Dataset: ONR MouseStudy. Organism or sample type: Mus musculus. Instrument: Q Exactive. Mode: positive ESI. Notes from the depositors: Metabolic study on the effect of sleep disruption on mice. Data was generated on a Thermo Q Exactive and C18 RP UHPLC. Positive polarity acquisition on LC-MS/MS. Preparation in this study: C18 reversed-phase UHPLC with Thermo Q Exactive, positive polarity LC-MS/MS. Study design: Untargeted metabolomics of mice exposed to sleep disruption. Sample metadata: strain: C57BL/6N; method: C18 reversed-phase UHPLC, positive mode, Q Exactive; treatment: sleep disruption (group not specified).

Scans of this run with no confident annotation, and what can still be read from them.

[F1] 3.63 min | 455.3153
59.050 17 C3H7O+
81.070 15 C6H9+
95.086 20 C7H11+
107.085 21 C8H11+
110.071 21
119.086 20 C9H11+
121.101 21
131.070 17 C6H11O3+
133.101 19
145.101 21 C11H13+
147.117 17 C11H15+
156.077 14
159.117 28 C12H15+
161.133 25 C12H17+
173.132 20 C13H17+
187.148 14 C14H19+
413.266 100 C26H37O4+ (C3H6 lost)
414.270 42
Result: Best ion formula, uncertain: C29H43O4+. A better scan would help confirm this. (p = 0.80)

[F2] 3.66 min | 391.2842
81.070 13 C6H9+
95.086 12 C7H11+
105.070 9 C8H9+
107.085 15 C8H11+
121.101 10
133.101 11
135.117 13 C10H15+
145.101 11 C11H13+
147.117 15 C11H15+
159.117 13 C12H15+
161.132 11 C12H17+
193.122 9 C12H17O2+
213.164 13 C16H21+
309.257 17 C23H33+ (CH6O4 lost)
337.252 21 C24H33O+ (3 H2O lost)
355.263 100 C24H35O2+ (2 H2O lost)
356.267 31
373.274 18 C24H37O3+ (H2O lost)
Result: [M+H]+ of C24H38O4; probably 12-Ketolithocholic acid, CC(CCC(=O)O)C1CCC2C3CCC4CC(O)CCC4(C)C3CC(=O)C12C or a near isomer. (p = 0.81).
Structure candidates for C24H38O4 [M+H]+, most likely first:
- 12-Ketolithocholic acid, CC(CCC(=O)O)C1CCC2C3CCC4CC(O)CCC4(C)C3CC(=O)C12C 29%
- CC(CCC(=O)O)C1CCC2C3CCC4CCCCC4(C)C3C(=O)C(O)C12C 7%
- 3beta-Hydroxy-11-oxo-5beta-cholan-24-oic Acid, CC(CCC(=O)O)C1CCC2C3CCC4CC(O)CCC4(C)C3C(=O)CC12C 4%
- 3a,7k-chenodeoxy-cholic-acid, CC(CCC(=O)O)C1CCC2C3C(=O)CC4CC(O)CCC4(C)C3CCC12C 4%
- 7beta-Hydroxy-12-oxo-5beta-cholan-24-oic Acid, CC(CCC(=O)O)C1CCC2C3C(O)CC4CCCCC4(C)C3CC(=O)C12C 4%
- something else 52%

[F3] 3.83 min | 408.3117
81.070 18 C6H9+
95.086 19 C7H11+
105.070 13 C8H9+
107.086 14 C8H11+
145.101 17 C11H13+
147.117 13 C11H15+
157.101 16 C12H13+
159.117 25 C12H15+
213.163 13 C16H21+
335.237 14
353.247 63
354.251 25
355.263 100 C24H35O2+ (2 H2O + NH3 lost)
356.267 23
371.258 32
372.261 11
373.274 38 C24H37O3+ (H2O + NH3 lost)
389.268 13
Result: [M+NH4]+ of C24H38O4; a weak lead is 7alpha-hydroxy-3-oxo-5beta-cholan-24-oate, CC(CCC(=O)O)C1CCC2C3C(O)CC4CC(=O)CCC4(C)C3CCC12C or something close to it. A better scan would help confirm this. (p = 0.62).
Structure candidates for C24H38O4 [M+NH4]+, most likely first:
- Apocholic acid, CC(CCC(=O)O)C1CCC2=C3CCC4CC(O)CCC4(C)C3CC(O)C21C 30%
- 7alpha-hydroxy-3-oxo-5beta-cholan-24-oate, CC(CCC(=O)O)C1CCC2C3C(O)CC4CC(=O)CCC4(C)C3CCC12C 10%
- something else 60%

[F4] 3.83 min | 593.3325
83.086 1
126.091 1
164.071 2
180.102 5 C10H14NO2+
271.144 3
285.159 6 C17H21N2O2+
286.162 1
301.154 1
303.169 1
325.155 1
343.165 39 C19H23N2O4+
344.173 100 C19H24N2O4+•
345.176 19
468.249 10 C26H34N3O5+
469.256 7 C28H37O6+
470.260 2
593.333 23 C33H45N4O6+ precursor
Result: Ion C33H45N4O6+, likely [M+H]+ of C33H44N4O6; structure open. Class: Tetrapyrroles and derivatives. (p = 0.74).
Structure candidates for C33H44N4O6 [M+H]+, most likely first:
- CCC1=C(C)C(Cc2[nH]c(C=C3N=C(CC4NC(=O)C(C)C4CC)C(C)=C3CCC(=O)O)c(CCC(=O)O)c2C)NC1=O (in silico) 16%
- something else 84%

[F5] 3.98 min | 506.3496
95.086 36 C7H11+
107.085 38 C8H11+
119.085 38 C9H11+
133.101 41
145.101 36 C11H13+
147.117 41 C11H15+
149.132 34 C11H17+
159.117 41 C12H15+
161.133 50 C12H17+
173.132 73 C13H17+
175.148 84 C13H19+
187.148 60 C14H19+
191.143 100 C13H19O+
193.159 70 C13H21O+
209.153 51 C13H21O2+
407.294 56 C28H39O2+ (CH9NO4 lost)
425.305 43 C28H41O3+ (CH7NO3 lost)
489.321 37 C29H45O6+ (NH3 lost)
Result: Ion C29H48NO6+, likely [M+NH4]+ of C29H44O6; structure open. A better scan would help confirm this. (p = 0.75)

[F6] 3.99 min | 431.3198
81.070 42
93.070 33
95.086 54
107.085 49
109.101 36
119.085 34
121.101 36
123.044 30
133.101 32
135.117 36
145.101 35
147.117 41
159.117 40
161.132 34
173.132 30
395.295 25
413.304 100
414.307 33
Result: Fragments with one fitting formula: 173.132 C13H17+, 161.132 C12H17+, 159.117 C12H15+, 147.117 C11H15+, 145.101 C11H13+, 135.117 C10H15+, 119.085 C9H11+, 109.101 C8H13+, 107.085 C8H11+, 95.086 C7H11+, 93.070 C7H9+, 81.070 C6H9+.

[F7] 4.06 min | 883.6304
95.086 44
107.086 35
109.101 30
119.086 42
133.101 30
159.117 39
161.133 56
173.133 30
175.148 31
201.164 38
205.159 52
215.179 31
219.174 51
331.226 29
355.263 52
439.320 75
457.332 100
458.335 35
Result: Fragments with one fitting formula: 173.133 C13H17+, 161.133 C12H17+, 159.117 C12H15+, 119.086 C9H11+, 109.101 C8H13+, 107.086 C8H11+, 95.086 C7H11+.

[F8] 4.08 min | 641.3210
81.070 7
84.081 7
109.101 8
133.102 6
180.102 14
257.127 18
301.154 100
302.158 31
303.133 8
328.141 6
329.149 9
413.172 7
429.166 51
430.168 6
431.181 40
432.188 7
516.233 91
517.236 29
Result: Fragments with one fitting formula: 109.101 C8H13+, 84.081 C5H10N+, 81.070 C6H9+.

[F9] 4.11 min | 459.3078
81.070 70 C6H9+
95.086 100 C7H11+
107.086 80 C8H11+
109.101 72 C8H13+
119.086 86 C9H11+
121.101 69
133.101 59
145.101 68 C11H13+
147.117 70 C11H15+
149.096 66 C10H13O+
159.117 90 C12H15+
161.132 71 C12H17+
162.113 82
173.132 81 C13H17+
175.148 57 C13H19+
185.133 53 C14H17+
187.148 96 C14H19+
199.148 49 C15H19+
Result: Ion C28H43O5+, likely [M+H]+ of C28H42O5; structure open. A better scan would help confirm this. (p = 0.72)

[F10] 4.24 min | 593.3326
93.070 3
95.086 6 C7H11+
107.085 3
120.081 3
124.076 10 C7H10NO+
133.101 3
180.102 100 C10H14NO2+
181.105 8
303.170 37 C17H23N2O3+
304.172 6
343.165 18 C19H23N2O4+
344.173 32 C19H24N2O4+•
345.178 7
383.122 8 C20H19N2O6+
441.337 3
547.294 14 C31H39N4O5+ (C2H6O lost)
548.302 6
593.334 18 C33H45N4O6+ precursor
Result: Tentatively Urobilinogen, CCC1=C(C)C(Cc2[nH]c(Cc3[nH]c(CC4NC(=O)C(C)=C4CC)c(C)c3CCC(=O)O)c(CCC(=O)O)c2C)NC1=O (C33H44N4O6, [M+H]+). (p = 0.57).
Structure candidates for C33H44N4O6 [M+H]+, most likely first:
- Urobilinogen, CCC1=C(C)C(Cc2[nH]c(Cc3[nH]c(CC4NC(=O)C(C)=C4CC)c(C)c3CCC(=O)O)c(CCC(=O)O)c2C)NC1=O 57%
- CCC1=C(C)C(Cc2[nH]c(Cc3[nH]c(CC4NC(=O)C(CC)=C4C)c(C)c3CCC(=O)O)c(CCC(=O)O)c2C)NC1=O 6%
- something else 37%

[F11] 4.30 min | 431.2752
74.072 12
81.070 9 C6H9+
93.070 5 C7H9+
95.085 9 C7H11+
97.101 6 C7H13+
107.085 8 C8H11+
109.101 9 C8H13+
119.086 8 C9H11+
126.022 7
145.101 8 C11H13+
147.117 6 C11H15+
157.102 5 C12H13+
159.117 9 C12H15+
173.132 5 C13H17+
395.295 11
413.304 18
414.304 8
431.277 100 C24H40NaO5+ precursor
Result: Best ion formula, uncertain: C24H40NaO5+. (p = 0.59)

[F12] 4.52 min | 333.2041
69.070 8 C5H9+
81.070 8 C6H9+
95.085 10 C7H11+
107.085 6 C8H11+
109.101 11 C8H13+
121.101 6
135.117 5 C10H15+
155.107 9 C9H15O2+
165.091 9 C10H13O2+
173.117 21 C9H17O3+
269.189 7 C19H25O+ (CH2O2 + H2O lost)
270.242 6
287.200 9 C19H27O2+ (CH2O2 lost)
297.185 5 C20H25O2+ (2 H2O lost)
309.669 22
310.172 8
315.194 11 C20H27O3+ (H2O lost)
333.204 100 C20H29O4+ precursor
Result: Ion C20H29O4+, likely [M+H]+ of C20H28O4; structure open. A better scan would help confirm this. (p = 0.80)

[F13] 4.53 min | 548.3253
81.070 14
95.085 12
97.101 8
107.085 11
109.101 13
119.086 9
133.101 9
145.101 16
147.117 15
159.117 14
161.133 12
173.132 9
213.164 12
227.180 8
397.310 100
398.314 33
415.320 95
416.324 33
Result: Ion C27H50NO8S+, likely [M+NH4]+ of C27H46O8S; structure open.

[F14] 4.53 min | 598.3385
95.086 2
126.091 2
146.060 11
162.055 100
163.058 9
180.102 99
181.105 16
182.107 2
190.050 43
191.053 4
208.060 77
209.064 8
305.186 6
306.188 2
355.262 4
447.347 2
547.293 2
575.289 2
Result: Formula candidates: C31H52NO8S+ (92% of fragment height).

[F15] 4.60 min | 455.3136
81.070 20 C6H9+
95.086 35 C7H11+
107.086 23 C8H11+
109.101 24 C8H13+
119.086 21 C9H11+
121.101 52
133.101 19
135.117 19 C10H15+
140.068 100
147.117 16 C11H15+
149.096 21 C10H13O+
149.133 33 C11H17+
157.101 17 C12H13+
159.117 25 C12H15+
161.132 16 C12H17+
173.133 21 C13H17+
177.164 76 C13H21+
187.148 16 C14H19+
Result: Composition C29H43O4+; not identified further. (p = 1.00)
